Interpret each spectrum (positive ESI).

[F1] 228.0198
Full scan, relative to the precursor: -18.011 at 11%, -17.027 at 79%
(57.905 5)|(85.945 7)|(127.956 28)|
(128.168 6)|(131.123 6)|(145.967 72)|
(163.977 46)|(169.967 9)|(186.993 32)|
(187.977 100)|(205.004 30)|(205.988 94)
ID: Likely inorganic or metal-containing ion. (p = 0.80). Eluted at 354 s. CE 35.

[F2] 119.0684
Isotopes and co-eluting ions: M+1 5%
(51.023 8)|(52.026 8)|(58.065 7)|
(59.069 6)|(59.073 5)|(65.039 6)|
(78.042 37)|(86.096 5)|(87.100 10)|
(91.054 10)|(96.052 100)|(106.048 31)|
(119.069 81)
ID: Composition C8H8N+; not identified further. What was isolated is the M+1 isotope of that ion. Eluted at 357 s. CE 35.

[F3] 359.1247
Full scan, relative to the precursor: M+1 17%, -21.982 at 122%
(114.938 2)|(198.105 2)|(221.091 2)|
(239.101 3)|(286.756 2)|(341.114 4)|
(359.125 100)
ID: Tentative composition C13H24N2NaO6S+. This ion alone may not settle the call. (p = 0.73). Eluted at 350 s. CE 35.
Peak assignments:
- m/z 221.091 C9H14N2NaO3+
- m/z 239.101 C9H16N2NaO4+
- m/z 341.114 C13H22N2NaO5S+ (H2O lost)
- m/z 359.125 C13H24N2NaO6S+ (precursor)

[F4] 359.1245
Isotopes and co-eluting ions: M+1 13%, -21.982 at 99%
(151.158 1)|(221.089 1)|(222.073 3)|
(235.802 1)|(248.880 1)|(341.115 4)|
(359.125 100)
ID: Tentative composition C13H24N2NaO6S+. This ion alone may not settle the call. (p = 0.73). Eluted at 355 s. CE 35.
Peak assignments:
- m/z 221.089 C9H14N2NaO3+
- m/z 222.073 C9H13NNaO4+
- m/z 341.115 C13H22N2NaO5S+ (H2O lost)
- m/z 359.125 C13H24N2NaO6S+ (precursor)

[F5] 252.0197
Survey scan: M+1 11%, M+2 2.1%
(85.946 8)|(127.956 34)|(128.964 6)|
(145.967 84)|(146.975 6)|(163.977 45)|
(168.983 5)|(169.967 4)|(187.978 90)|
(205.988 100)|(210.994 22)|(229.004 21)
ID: Likely inorganic or metal-containing ion. (p = 0.80). Eluted at 351 s. CE 35.

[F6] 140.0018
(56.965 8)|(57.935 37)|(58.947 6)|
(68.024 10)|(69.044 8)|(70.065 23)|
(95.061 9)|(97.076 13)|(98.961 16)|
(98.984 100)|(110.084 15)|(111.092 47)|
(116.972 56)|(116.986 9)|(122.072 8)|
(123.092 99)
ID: Likely inorganic or metal-containing ion. A better scan would help confirm this. (p = 0.78). Eluted at 354 s. CE 35.

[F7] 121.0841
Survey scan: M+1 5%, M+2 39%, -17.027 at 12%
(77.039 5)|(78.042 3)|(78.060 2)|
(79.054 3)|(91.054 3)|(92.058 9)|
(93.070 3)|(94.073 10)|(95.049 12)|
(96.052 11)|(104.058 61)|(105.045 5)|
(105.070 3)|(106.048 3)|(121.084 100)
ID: Composition C8H10N+; not identified further. What was isolated is the M+1 isotope of that ion. Eluted at 350 s. CE 35.

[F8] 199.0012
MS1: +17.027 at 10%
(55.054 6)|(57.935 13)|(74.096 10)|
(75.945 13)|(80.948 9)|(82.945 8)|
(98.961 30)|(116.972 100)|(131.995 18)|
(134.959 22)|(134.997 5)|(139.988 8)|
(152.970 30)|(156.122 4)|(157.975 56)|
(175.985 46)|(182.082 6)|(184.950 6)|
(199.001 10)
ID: Likely inorganic or metal-containing ion. (p = 0.80). Eluted at 354 s. CE 35.

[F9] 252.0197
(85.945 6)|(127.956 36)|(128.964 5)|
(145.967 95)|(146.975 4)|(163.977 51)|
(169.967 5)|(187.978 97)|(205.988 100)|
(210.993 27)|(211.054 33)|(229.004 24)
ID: Likely inorganic or metal-containing ion. (p = 0.80). Eluted at 356 s. CE 35.

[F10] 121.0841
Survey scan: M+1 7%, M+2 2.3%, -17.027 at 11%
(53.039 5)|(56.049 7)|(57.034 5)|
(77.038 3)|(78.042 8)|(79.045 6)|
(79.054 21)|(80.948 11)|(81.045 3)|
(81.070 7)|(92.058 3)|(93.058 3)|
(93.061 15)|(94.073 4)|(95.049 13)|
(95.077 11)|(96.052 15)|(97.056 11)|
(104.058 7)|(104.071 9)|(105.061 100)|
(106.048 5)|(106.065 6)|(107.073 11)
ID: Composition C8H10N+; not identified further. What was isolated is the M+1 isotope of that ion. Eluted at 356 s. CE 35.

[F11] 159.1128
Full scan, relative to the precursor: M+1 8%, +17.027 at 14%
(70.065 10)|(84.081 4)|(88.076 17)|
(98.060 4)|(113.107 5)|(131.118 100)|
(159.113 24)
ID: Likely 4-(2-hydroxyethyl)piperazine-1-carbaldehyde, O=CN1CCN(CCO)CC1 (C7H14N2O2, [M+H]+). Class: Diazinanes. (p = 0.74). Eluted at 350 s. CE 35.
Candidates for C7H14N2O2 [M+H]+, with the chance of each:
- 4-(2-hydroxyethyl)piperazine-1-carbaldehyde, O=CN1CCN(CCO)CC1 0.74
- 1-(2-hydroxyethyl)-3-methylpiperazin-2-one, CC1NCCN(CCO)C1=O 0.03
- other 0.23
Peak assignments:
- m/z 70.065 C4H8N+ (C3H7NO2 lost)
- m/z 84.081 C5H10N+ (C2H5NO2 lost)
- m/z 88.076 C4H10NO+ (C3H5NO lost)
- m/z 98.060 C5H8NO+ (C2H7NO lost)
- m/z 113.107 C6H13N2+ (CH2O2 lost)
- m/z 131.118 C6H15N2O+ (CO lost)
- m/z 159.113 C7H15N2O2+ (precursor)

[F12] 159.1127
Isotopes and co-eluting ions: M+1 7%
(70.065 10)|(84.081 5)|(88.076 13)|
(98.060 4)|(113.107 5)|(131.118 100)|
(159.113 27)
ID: Likely 4-(2-hydroxyethyl)piperazine-1-carbaldehyde, O=CN1CCN(CCO)CC1 (C7H14N2O2, [M+H]+). (p = 0.74). Eluted at 355 s. CE 35.
Candidates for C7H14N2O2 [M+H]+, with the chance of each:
- 4-(2-hydroxyethyl)piperazine-1-carbaldehyde, O=CN1CCN(CCO)CC1 0.74
- 1-(2-hydroxyethyl)-3-methylpiperazin-2-one, CC1NCCN(CCO)C1=O 0.03
- other 0.23
Peak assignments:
- m/z 70.065 C4H8N+ (C3H7NO2 lost)
- m/z 84.081 C5H10N+ (C2H5NO2 lost)
- m/z 88.076 C4H10NO+ (C3H5NO lost)
- m/z 98.060 C5H8NO+ (C2H7NO lost)
- m/z 113.107 C6H13N2+ (CH2O2 lost)
- m/z 131.118 C6H15N2O+ (CO lost)
- m/z 159.113 C7H15N2O2+ (precursor)

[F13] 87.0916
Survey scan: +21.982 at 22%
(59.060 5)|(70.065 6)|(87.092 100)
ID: [M+H]+ of C4H10N2; a weak lead is Piperazine, C1CNCCN1 or something close to it. (p = 0.52). Eluted at 355 s. CE 35.
Candidates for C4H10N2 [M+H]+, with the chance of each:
- Piperazine, C1CNCCN1 0.47
- other 0.53
Peak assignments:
- m/z 59.060 C2H7N2+ (C2H4 lost)
- m/z 70.065 C4H8N+ (NH3 lost)
- m/z 87.092 C4H11N2+ (precursor)

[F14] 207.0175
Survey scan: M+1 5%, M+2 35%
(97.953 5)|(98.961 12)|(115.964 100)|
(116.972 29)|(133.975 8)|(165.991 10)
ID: Likely inorganic or metal-containing ion. (p = 0.80). Eluted at 351 s. CE 35.

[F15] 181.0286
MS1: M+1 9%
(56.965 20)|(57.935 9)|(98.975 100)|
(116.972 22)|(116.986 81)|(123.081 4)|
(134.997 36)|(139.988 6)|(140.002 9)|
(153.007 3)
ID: Likely inorganic or metal-containing ion. (p = 0.80). Eluted at 355 s. CE 35.

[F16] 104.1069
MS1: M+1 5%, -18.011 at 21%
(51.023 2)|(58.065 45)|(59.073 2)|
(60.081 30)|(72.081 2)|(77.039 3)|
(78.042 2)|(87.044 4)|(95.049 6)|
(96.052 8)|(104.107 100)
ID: Likely Choline, C[N+](C)(C)CCO (C5H14NO, [M]+). Class: Organonitrogen compounds. (p = 0.89). Eluted at 354 s. CE 35.
Candidates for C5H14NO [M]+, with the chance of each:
- Choline, C[N+](C)(C)CCO 0.89
- other 0.11
Peak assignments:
- m/z 58.065 C3H8N+ dimethyliminium
- m/z 60.081 C3H10N+ protonated trimethylamine
- m/z 72.081 C4H10N+ (CH4O lost)
- m/z 104.107 C5H14NO+ (precursor)

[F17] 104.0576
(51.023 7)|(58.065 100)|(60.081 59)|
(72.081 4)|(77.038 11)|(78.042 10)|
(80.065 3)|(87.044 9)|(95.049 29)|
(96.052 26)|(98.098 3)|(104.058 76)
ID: Small ions: 58.065 C3H8N+. No formula scored well. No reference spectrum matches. The spectrum may be mixed. Eluted at 355 s. CE 35.

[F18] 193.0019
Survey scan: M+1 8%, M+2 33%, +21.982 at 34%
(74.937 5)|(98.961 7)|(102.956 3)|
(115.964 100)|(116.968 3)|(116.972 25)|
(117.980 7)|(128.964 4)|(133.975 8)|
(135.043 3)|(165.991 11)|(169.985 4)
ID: Likely inorganic or metal-containing ion. (p = 0.80). Eluted at 349 s. CE 35.

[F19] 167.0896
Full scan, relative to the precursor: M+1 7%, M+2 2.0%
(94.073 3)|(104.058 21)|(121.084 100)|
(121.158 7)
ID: Composition C9H12NO2+; not identified further. What was isolated is the M+1 isotope of that ion. Eluted at 352 s. CE 35.

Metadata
Source: Homo sapiens
MS platform: Thermo Orbitrap Fusion Lumos Tribrid
Clinical group: leukemia
Material: pre-infusion CD19 CAR-T cells
Method: HILIC positive mode
Run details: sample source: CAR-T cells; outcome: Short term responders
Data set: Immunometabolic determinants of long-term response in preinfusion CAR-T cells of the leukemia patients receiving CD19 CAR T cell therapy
